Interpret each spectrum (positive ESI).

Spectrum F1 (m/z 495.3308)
495.334 | 436 C28H47O7+ (precursor)
227.128 | 444 C12H19O4+
155.107 | 403 C9H15O2+
135.117 | 472 C10H15+
133.101 | 393
127.112 | 355 C8H15O+
125.096 | 1000
121.101 | 522
109.101 | 751 C8H13+
107.086 | 666 C8H11+
99.081 | 440 C6H11O+
97.101 | 708 C7H13+
95.086 | 889 C7H11+
93.070 | 576 C7H9+
83.086 | 456 C6H11+
81.070 | 807 C6H9+
71.086 | 465 C5H11+
67.055 | 467 C5H7+
ID: Ion formula probably C28H47O7+. Estimated probability 0.84. tR 317 s.

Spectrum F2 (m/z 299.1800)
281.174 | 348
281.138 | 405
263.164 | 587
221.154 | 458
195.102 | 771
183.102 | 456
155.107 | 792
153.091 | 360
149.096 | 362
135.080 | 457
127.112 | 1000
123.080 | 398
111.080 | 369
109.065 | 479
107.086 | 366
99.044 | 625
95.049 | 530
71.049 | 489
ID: By mass alone: 155.107 C9H15O2+, 127.112 C8H15O+, 109.065 C7H9O+, 107.086 C8H11+, 99.044 C5H7O2+, 71.049 C4H7O+. tR 150 s.

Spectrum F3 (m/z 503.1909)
341.139 | 1000 C20H21O5+ (loss of C6H10O5)
323.127 | 327 C20H19O4+ (loss of C6H12O6)
313.143 | 265 C19H21O4+ (loss of C7H10O6)
217.086 | 126 C13H13O3+
207.138 | 221 C13H19O2+
206.094 | 114 C12H14O3+•
205.086 | 218 C12H13O3+
203.070 | 97 C12H11O3+
191.070 | 165 C11H11O3+
187.075 | 241 C12H11O2+
159.081 | 104 C11H11O+
153.055 | 150 C8H9O3+
149.096 | 116
133.065 | 128 C9H9O+
107.049 | 212 C7H7O+
95.085 | 127 C7H11+
89.060 | 119 C4H9O2+
85.029 | 107 C4H5O2+
ID: Ion formula probably C26H31O10+. Estimated probability 0.78. tR 147 s.

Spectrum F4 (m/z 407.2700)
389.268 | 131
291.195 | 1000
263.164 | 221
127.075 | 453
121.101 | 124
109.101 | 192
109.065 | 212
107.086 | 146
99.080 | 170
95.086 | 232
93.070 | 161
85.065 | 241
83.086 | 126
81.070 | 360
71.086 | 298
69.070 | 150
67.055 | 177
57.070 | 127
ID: Formula candidates: C24H40O3P+ (96% of fragment height). By mass alone: 109.101 C8H13+, 109.065 C7H9O+, 107.086 C8H11+, 99.080 C6H11O+, 95.086 C7H11+, 93.070 C7H9+, 85.065 C5H9O+, 83.086 C6H11+, 81.070 C6H9+, 71.086 C5H11+, 69.070 C5H9+, 67.055 C5H7+, 57.070 C4H9+. tR 331 s.

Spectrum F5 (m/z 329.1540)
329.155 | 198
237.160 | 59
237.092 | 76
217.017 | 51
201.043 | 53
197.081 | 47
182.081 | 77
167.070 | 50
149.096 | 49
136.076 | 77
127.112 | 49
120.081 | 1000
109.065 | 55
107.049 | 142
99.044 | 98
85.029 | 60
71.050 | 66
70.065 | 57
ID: By mass alone: 120.081 C8H10N+, 109.065 C7H9O+, 85.029 C4H5O2+, 71.050 C4H7O+, 70.065 C4H8N+. tR 107 s.

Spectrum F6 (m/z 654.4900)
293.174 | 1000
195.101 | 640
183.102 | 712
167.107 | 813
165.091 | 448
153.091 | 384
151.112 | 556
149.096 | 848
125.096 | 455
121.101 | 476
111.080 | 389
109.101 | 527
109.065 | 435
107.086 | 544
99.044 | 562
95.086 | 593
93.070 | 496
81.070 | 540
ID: Formula candidates: C37H68NO8+ (100% of fragment height). By mass alone: 109.101 C8H13+, 109.065 C7H9O+, 107.086 C8H11+, 95.086 C7H11+, 93.070 C7H9+, 81.070 C6H9+. tR 350 s.

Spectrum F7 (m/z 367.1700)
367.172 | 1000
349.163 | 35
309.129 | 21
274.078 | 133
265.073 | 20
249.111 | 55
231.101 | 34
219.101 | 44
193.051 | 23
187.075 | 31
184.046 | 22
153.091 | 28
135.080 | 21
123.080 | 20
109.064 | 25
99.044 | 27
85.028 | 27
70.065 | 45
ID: By mass alone: 99.044 C5H7O2+, 85.028 C4H5O2+, 70.065 C4H8N+. tR 114 s.

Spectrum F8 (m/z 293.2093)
275.105 | 1000
257.096 | 340
251.106 | 593
211.076 | 320
189.127 | 484 C13H17O+ (loss of C5H12O2)
165.128 | 366 C11H17O+ (loss of C7H12O2)
149.096 | 425
133.101 | 226
127.112 | 338 C8H15O+ (loss of C10H14O2)
125.096 | 325
123.080 | 521
111.081 | 346 C7H11O+ (loss of C11H18O2)
109.065 | 267 C7H9O+ (loss of C11H20O2)
107.086 | 359 C8H11+ (loss of C10H18O3)
99.044 | 780 C5H7O2+ (loss of C13H22O)
95.086 | 229 C7H11+ (loss of C11H18O3)
93.070 | 232 C7H9+
71.050 | 344 C4H7O+
ID: Composition C18H29O3+; not identified further. Estimated probability 1.00. tR 128 s.

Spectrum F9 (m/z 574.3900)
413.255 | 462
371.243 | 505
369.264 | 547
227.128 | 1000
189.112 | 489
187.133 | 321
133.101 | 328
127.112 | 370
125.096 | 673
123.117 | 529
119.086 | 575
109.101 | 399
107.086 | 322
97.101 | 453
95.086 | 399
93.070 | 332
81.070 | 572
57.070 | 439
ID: Formula candidates: C37H52NO4+ (95% of fragment height). By mass alone: 123.117 C9H15+, 119.086 C9H11+, 109.101 C8H13+, 107.086 C8H11+, 97.101 C7H13+, 95.086 C7H11+, 93.070 C7H9+, 81.070 C6H9+, 57.070 C4H9+. tR 330 s.

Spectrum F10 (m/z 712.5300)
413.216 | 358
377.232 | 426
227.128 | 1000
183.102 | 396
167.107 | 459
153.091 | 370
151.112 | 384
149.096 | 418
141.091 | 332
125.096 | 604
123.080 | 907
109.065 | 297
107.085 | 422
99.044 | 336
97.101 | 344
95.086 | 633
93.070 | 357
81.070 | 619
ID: Formula candidates: C47H70NO4+ (91% of fragment height); C40H75NO7P+ (96% of fragment height); C38H75NNaO9+ (100% of fragment height). By mass alone: 109.065 C7H9O+, 107.085 C8H11+, 97.101 C7H13+, 95.086 C7H11+, 93.070 C7H9+, 81.070 C6H9+. tR 352 s.

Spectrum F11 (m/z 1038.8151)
494.393 | 70
493.389 | 1000 C30H53O5+
227.127 | 44 C12H19O4+
209.117 | 597 C12H17O3+
191.107 | 136 C12H15O2+
167.107 | 102 C10H15O2+
163.112 | 79 C11H15O+
149.096 | 127
133.086 | 81
125.060 | 49 C7H9O2+
121.101 | 51
109.101 | 71 C8H13+
101.060 | 62 C5H9O2+
95.085 | 47 C7H11+
89.060 | 184
81.070 | 167 C6H9+
71.086 | 52 C5H11+
57.070 | 51 C4H9+
ID: C60H112NO12+; most likely C30H54O6 as [2M+NH4]+. No structure assigned. This ion alone may not settle the call. Estimated probability 0.70. tR 368 s.

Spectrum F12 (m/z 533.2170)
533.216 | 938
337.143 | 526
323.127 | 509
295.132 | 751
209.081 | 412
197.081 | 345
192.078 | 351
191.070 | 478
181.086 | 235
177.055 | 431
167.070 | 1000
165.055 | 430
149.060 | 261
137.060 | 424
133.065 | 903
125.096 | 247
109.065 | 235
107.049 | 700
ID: Formula candidates: C31H33O8+ (100% of fragment height). If C31H33O8+: peaks explained: 337.143 C21H21O4+, 323.127 C20H19O4+, 295.132 C19H19O3+, 209.081 C11H13O4+, 197.081 C10H13O4+, 191.070 C11H11O3+, 181.086 C10H13O3+, 177.055 C10H9O3+, 167.070 C9H11O3+, 165.055 C9H9O3+, 149.060 C9H9O2+, 137.060 C8H9O2+, 133.065 C9H9O+, 109.065 C7H9O+, 107.049 C7H7O+. tR 287 s.

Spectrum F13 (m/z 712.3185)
343.154 | 49 C20H23O5+
331.154 | 261 C19H23O5+
313.143 | 101 C19H21O4+
287.128 | 144 C17H19O4+
285.112 | 44 C17H17O4+
255.102 | 56 C16H15O3+
191.091 | 40 C8H15O5+
189.091 | 75 C12H13O2+
177.091 | 72 C11H13O2+
163.075 | 80 C10H11O2+
151.075 | 221 C9H11O2+
145.086 | 1000 C7H13O3+
137.060 | 110 C8H9O2+
131.070 | 80 C6H11O3+
127.075 | 197 C7H11O2+
113.060 | 49 C6H9O2+
71.049 | 120 C4H7O+
ID: Ion formula probably C34H50NO15+. Estimated probability 0.77. tR 199 s.

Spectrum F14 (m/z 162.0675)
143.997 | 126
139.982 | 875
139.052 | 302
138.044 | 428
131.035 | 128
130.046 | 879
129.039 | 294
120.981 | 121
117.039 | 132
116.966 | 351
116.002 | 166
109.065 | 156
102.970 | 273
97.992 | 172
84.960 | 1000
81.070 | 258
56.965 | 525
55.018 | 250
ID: By mass alone: 109.065 C7H9O+, 81.070 C6H9+, 55.018 C3H3O+. tR 87 s.

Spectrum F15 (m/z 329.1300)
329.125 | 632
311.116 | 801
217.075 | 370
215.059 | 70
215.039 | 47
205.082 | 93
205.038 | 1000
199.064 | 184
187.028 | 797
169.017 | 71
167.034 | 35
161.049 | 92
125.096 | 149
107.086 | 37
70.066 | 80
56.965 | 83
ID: By mass alone: 70.066 C4H8N+. tR 54 s.

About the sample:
Organism: Homo sapiens
Mass spectrometer: Q Exactive
Preparation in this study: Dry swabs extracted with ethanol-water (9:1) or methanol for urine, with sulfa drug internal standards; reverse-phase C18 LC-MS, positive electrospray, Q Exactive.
Sample metadata: extract: ethanol-water (9:1); method: C18 positive ESI, Q Exactive; clinical group: healthy; material: oral cavity
Dataset: Amerindians UrbanizationGradient
